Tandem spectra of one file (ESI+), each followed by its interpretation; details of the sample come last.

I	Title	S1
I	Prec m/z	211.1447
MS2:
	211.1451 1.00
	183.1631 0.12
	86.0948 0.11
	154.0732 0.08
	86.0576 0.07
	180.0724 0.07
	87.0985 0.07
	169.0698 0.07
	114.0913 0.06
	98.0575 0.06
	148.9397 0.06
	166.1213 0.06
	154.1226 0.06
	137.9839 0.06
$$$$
Ion formula C11H19N2O2+; adduct and structure open. A better scan would help confirm this. RT = 3.9 min

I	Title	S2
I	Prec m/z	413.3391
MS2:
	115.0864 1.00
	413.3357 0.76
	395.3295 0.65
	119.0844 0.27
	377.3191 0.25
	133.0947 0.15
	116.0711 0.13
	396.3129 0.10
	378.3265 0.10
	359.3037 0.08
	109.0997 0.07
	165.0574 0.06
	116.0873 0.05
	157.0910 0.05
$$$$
Precursor loses NH3 to 396.3129. Likely formula C23H44N2O4 ([M+H]+, ion C23H45N2O4+). RT = 3.9 min

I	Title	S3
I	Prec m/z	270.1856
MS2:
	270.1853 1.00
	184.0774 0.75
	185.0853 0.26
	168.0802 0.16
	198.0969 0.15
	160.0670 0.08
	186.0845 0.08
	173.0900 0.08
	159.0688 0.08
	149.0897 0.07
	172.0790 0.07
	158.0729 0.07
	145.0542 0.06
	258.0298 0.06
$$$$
Likely formula C18H23NO ([M+H]+, ion C18H24NO+). RT = 4.0 min

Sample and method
Source given for the study: Homo sapiens
Mass spectrometer: maXis
Setting: aerobic
Method: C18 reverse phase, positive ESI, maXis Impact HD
Material: culture supernatant
Strain: Pseudomonas sp. 2 1 26
Medium: reinforced clostridial medium
Extract: SPE, 100% methanol elution
Dataset: HMP cultures full set
